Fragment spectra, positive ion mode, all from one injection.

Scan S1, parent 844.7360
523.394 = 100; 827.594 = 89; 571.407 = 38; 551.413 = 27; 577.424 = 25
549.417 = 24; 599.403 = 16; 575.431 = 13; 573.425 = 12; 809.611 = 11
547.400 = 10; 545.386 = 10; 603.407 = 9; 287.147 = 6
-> Ion formula probably C53H98NO6+. Some main peaks are unassigned, so the spectrum may be mixed. Observed at 27.0 min.

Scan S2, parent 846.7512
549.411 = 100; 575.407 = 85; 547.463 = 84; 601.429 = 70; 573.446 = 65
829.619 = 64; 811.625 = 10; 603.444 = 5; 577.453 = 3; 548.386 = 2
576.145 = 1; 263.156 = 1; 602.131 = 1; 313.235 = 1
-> Composition C53H100NO6+; not identified further. Some main peaks are unassigned, so the spectrum may be mixed. Observed at 27.1 min.

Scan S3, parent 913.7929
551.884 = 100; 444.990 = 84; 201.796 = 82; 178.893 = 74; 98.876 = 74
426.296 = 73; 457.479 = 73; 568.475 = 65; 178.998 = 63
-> Ion formula probably C57H105N2O6+. This ion alone may not settle the call. Observed at 27.2 min.

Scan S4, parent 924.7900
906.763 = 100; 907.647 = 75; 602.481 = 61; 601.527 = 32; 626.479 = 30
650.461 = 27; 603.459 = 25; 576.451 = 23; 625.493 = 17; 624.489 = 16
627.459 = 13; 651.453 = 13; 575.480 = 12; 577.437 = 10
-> Ion formula probably C59H104NO6+. What was isolated is the M+2 isotope of that ion. Observed at 27.0 min.

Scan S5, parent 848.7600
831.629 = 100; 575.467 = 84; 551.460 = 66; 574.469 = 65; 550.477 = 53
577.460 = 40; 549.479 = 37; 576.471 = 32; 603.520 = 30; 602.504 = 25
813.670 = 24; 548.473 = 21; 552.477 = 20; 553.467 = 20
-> Ion formula probably C53H100NO6+. What was isolated is the M+2 isotope of that ion. Observed at 27.3 min.

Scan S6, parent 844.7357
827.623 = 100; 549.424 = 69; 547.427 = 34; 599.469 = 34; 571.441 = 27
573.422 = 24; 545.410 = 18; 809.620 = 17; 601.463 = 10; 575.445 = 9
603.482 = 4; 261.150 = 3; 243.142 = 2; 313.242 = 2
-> Composition C53H98NO6+; not identified further. A better scan would help confirm this. Some main peaks are unassigned, so the spectrum may be mixed. Observed at 26.8 min.

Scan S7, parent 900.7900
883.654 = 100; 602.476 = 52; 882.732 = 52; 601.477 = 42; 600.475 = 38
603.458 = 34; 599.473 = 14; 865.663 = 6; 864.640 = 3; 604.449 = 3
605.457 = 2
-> Ion formula probably C57H104NO6+. What was isolated is the M+2 isotope of that ion. Observed at 27.2 min.

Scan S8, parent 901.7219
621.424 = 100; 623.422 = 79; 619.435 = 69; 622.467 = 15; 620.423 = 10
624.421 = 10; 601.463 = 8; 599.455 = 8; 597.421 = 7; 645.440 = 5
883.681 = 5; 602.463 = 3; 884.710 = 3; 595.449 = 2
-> Composition C57H98NaO6+; not identified further. A better scan would help confirm this. Observed at 26.9 min.

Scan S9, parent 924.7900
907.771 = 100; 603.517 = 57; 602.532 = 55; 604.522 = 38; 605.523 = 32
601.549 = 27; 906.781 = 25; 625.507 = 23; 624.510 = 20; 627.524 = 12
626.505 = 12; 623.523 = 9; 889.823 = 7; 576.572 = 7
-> Composition C59H104NO6+; not identified further. What was isolated is the M+2 isotope of that ion. Observed at 27.2 min.

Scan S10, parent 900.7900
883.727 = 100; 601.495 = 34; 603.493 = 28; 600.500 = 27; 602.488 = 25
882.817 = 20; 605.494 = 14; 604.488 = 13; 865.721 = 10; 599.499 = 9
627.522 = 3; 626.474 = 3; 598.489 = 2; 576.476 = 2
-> Composition C57H104NO6+; not identified further. What was isolated is the M+2 isotope of that ion. Observed at 27.3 min.

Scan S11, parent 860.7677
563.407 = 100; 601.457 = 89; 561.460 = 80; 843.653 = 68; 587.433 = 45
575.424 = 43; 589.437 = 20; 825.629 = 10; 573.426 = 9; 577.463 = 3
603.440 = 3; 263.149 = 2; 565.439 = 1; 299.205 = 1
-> Ion formula probably C54H102NO6+. Some main peaks are unassigned, so the spectrum may be mixed. Observed at 27.4 min.

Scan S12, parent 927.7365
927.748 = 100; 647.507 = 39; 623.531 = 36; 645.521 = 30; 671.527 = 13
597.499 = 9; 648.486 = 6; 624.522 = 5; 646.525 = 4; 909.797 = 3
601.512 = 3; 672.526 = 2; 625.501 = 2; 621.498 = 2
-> Composition C59H100NaO6+; not identified further. A better scan would help confirm this. Observed at 27.1 min.

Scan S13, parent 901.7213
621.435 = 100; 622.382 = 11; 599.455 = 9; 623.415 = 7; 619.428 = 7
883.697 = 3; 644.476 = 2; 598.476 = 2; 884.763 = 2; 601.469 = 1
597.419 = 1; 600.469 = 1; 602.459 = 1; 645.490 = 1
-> Composition C57H98NaO6+; not identified further. A better scan would help confirm this. Some main peaks are unassigned, so the spectrum may be mixed. Observed at 26.8 min.

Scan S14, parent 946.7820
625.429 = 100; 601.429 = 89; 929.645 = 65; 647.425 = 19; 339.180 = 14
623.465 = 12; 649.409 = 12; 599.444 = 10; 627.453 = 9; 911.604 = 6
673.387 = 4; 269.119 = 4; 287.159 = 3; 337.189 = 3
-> Composition C61H104NO6+; not identified further. A better scan would help confirm this. Observed at 26.9 min.

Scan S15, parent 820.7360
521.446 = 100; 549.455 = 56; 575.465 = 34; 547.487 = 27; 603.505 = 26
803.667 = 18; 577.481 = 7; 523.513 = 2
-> Composition C51H98NO6+; not identified further. A better scan would help confirm this. Observed at 27.1 min.

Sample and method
Species: Homo sapiens
MS platform: LTQ Velos ETD
Material: blood plasma
Clinical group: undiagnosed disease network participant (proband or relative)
Method: LC-MS/MS lipidomics positive mode
Study: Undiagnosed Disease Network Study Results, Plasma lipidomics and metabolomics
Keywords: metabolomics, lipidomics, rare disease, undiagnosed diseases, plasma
